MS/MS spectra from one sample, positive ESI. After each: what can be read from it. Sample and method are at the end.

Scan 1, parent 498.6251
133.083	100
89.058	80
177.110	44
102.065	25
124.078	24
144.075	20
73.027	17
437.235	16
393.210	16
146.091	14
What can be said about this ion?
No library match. No formula scored well. Low-mass fragments fit 124.078 C7H10NO+, 73.027 C3H5O2+. Eluted at 4.3 min.

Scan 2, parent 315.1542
149.057	100	C7H10NaO2+
105.031	62	C5H6NaO+
315.153	39
189.042	26
270.202	24
233.068	24
207.055	22
277.097	19
252.194	15
161.063	12
Annotation?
Tentative composition C17H24NaO4+. (p = 0.50). Eluted at 3.4 min.
Possible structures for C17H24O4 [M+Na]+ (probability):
  2-octanoyloxyethyl benzoate, CCCCCCCC(=O)OCCOC(=O)c1ccccc1, p=0.18
  2-(2-ethylhexanoyloxy)ethyl benzoate, CCCCC(CC)C(=O)OCCOC(=O)c1ccccc1, p=0.06
  not listed, p=0.76

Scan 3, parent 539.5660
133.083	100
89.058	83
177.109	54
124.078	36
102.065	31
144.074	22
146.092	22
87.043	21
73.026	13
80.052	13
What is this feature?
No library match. No formula scored well. Low-mass fragments fit 124.078 C7H10NO+, 87.043 C4H7O2+. Eluted at 4.6 min.

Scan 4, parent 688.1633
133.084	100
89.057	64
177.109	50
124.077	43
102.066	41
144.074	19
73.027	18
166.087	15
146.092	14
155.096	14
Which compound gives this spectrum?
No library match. No formula scored well. Low-mass fragments fit 124.077 C7H10NO+, 73.027 C3H5O2+. Eluted at 4.8 min.

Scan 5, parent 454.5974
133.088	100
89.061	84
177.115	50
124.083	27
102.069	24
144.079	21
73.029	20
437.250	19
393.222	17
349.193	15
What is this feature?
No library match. No formula scored well. Low-mass fragments fit 89.061 C4H9O2+, 73.029 C3H5O2+. Eluted at 4.2 min.

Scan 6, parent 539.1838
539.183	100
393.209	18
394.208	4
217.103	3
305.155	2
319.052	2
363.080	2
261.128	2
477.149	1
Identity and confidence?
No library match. Ranked ion formulas (unconfirmed): C29H32O8P+ (100% of fragment height). Eluted at 2.5 min.

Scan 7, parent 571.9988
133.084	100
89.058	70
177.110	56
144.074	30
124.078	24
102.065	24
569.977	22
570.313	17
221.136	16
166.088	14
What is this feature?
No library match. No formula scored well. Eluted at 4.4 min.

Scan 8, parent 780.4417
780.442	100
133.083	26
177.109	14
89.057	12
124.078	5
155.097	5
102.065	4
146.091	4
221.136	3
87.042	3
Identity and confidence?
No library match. No formula scored well. Low-mass fragments fit 146.091 C5H12N3O2+. Eluted at 4.3 min.

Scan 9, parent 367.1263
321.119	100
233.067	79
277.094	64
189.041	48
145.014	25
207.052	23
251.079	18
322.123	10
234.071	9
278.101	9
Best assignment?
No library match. Ranked ion formulas (unconfirmed): C14H23O11+ (90% of fragment height); C15H19N4O7+ (93% of fragment height). Neutral losses: CH2O2 to 321.119. Eluted at 2.2 min.

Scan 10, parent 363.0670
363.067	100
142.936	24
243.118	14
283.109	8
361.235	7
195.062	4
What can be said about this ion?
Tentative composition C15H16NaO9+. This ion alone may not settle the call. Eluted at 0.7 min.

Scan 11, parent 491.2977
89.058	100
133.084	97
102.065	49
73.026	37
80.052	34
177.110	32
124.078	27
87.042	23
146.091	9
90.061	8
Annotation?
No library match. No formula scored well. Low-mass fragments fit 146.091 C5H12N3O2+, 124.078 C7H10NO+. Eluted at 4.3 min.

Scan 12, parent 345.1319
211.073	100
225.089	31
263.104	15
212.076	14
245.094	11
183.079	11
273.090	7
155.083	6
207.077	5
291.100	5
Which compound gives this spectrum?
Tentative composition C19H21O6+. Much of the strong signal is not assigned to this ion. Eluted at 3.1 min.

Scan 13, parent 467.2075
467.209	100	precursor
305.156	38	C12H26NaO7+
306.162	5
What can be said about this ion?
C18H36NaO12+; most likely C18H36O12 as [M+Na]+. No structure assigned. (p = 0.77). Eluted at 2.0 min.
Possible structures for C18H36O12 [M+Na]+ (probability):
  OCCOCCOCCOCCOCCOCCOC1OC(CO)C(O)C(O)C1O (in silico), p=0.16
  not listed, p=0.84

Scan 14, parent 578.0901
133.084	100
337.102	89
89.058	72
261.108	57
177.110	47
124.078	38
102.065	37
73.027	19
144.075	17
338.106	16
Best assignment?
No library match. No formula scored well. Low-mass fragments fit 144.075 C5H10N3O2+, 73.027 C3H5O2+. Eluted at 4.6 min.

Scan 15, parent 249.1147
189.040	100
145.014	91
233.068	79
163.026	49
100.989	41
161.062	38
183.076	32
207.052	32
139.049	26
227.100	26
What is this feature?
Tentative composition C14H17O4+. A better scan would help confirm this. Much of the strong signal is not assigned to this ion. Eluted at 3.1 min.

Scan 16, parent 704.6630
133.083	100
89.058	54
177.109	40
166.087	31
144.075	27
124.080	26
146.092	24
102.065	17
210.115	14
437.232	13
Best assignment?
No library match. No formula scored well. Low-mass fragments fit 144.075 C5H10N3O2+, 102.065 C3H8N3O+. Eluted at 4.8 min.

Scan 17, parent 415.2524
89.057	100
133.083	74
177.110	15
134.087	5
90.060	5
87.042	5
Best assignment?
Tentative composition C18H39O10+. A better scan would help confirm this. Much of the strong signal is not assigned to this ion. Eluted at 3.0 min.

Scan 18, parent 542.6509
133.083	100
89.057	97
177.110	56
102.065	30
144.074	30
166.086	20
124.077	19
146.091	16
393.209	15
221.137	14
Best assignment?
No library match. No formula scored well. Low-mass fragments fit 124.077 C7H10NO+, 102.065 C3H8N3O+. Eluted at 4.4 min.

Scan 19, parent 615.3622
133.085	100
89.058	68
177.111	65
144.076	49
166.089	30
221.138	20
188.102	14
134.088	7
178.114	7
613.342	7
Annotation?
Tentative composition C34H51N2O8+. This ion alone may not settle the call. (p = 0.61). Eluted at 4.1 min.

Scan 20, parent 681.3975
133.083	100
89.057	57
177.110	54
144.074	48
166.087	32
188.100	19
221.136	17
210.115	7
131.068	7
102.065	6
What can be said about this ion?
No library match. No formula scored well. Eluted at 4.2 min.

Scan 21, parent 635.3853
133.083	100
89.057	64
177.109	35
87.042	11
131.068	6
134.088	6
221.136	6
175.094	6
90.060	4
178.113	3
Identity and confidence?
Composition C28H59O15+; not identified further. This ion alone may not settle the call. Much of the strong signal is not assigned to this ion. Eluted at 3.5 min.

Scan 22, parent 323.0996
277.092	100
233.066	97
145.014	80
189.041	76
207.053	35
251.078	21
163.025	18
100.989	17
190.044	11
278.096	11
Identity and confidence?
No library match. Ranked ion formulas (unconfirmed): C13H15N4O6+ (92% of fragment height). The first would be C13H14N4O6 as [M+H]+. Under C13H15N4O6+: fragment formulas: 277.092 C12H13N4O4+, 251.078 C10H11N4O4+, 233.066 C10H9N4O3+, 100.989 C3HO4+. Neutral losses: CH2O2 to 277.092. Eluted at 1.1 min.

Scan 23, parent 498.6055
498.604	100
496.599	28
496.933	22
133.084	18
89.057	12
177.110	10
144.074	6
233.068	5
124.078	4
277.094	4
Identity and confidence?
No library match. No formula scored well. Eluted at 4.2 min.

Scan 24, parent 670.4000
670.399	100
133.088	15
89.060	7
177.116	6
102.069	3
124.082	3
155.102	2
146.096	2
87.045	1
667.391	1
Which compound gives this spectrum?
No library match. No formula scored well. Low-mass fragments fit 89.060 C4H9O2+, 87.045 C4H7O2+. Eluted at 4.2 min.

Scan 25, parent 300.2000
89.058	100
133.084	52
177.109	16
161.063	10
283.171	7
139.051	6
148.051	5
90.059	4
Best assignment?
Tentative composition C12H30NO7+. A better scan would help confirm this. Much of the strong signal is not assigned to this ion. Eluted at 2.2 min.

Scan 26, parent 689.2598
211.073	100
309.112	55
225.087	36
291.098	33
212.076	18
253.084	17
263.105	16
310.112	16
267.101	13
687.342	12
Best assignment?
Tentative composition C38H41O12+. This ion alone may not settle the call. Much of the strong signal is not assigned to this ion. Eluted at 3.1 min.

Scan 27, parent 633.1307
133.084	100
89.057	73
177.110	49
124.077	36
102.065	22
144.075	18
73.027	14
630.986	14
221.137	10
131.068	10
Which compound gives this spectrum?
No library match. Ranked ion formulas (unconfirmed): C20H26N8O14P+ (85% of fragment height). Low-mass fragments fit 102.065 C3H8N3O+, 73.027 C3H5O2+. Eluted at 4.7 min.

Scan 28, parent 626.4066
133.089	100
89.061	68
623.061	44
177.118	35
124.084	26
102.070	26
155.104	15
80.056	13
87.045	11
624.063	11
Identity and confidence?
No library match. No formula scored well. Low-mass fragments fit 89.061 C4H9O2+, 87.045 C4H7O2+. Eluted at 4.1 min.

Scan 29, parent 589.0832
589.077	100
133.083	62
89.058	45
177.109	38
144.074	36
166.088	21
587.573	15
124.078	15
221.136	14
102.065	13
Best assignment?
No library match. No formula scored well. Eluted at 4.6 min.

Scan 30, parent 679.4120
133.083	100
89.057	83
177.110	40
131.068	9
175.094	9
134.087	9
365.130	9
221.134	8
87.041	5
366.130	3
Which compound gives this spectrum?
Tentative composition C30H63O16+. This spectrum alone may not be enough to confirm it. Much of the strong signal is not assigned to this ion. Eluted at 3.5 min.

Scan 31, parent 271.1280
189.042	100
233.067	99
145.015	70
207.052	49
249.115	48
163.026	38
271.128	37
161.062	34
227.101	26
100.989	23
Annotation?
Reads as calcium adduct ion (CaC9H24N2O3Na+). (p = 0.55). Eluted at 3.2 min.

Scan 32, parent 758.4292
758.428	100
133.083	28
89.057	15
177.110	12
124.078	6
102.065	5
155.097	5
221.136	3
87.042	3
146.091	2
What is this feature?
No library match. No formula scored well. Low-mass fragments fit 146.091 C5H12N3O2+, 124.078 C7H10NO+. Eluted at 4.3 min.

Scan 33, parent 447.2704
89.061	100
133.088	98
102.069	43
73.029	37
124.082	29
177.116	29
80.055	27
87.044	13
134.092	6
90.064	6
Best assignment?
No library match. No formula scored well. Low-mass fragments fit 89.061 C4H9O2+, 87.044 C4H7O2+, 73.029 C3H5O2+. Eluted at 4.2 min.

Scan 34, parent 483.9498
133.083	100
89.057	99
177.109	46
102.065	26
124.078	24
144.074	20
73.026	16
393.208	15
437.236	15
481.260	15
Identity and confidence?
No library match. No formula scored well. Low-mass fragments fit 102.065 C3H8N3O+. Eluted at 4.2 min.

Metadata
Source: Homo sapiens
MS platform: maXis
Material: vaginal swab
Method: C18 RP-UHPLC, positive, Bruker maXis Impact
Clinical group: pregnant
Treatment: after probiotic supplement
Data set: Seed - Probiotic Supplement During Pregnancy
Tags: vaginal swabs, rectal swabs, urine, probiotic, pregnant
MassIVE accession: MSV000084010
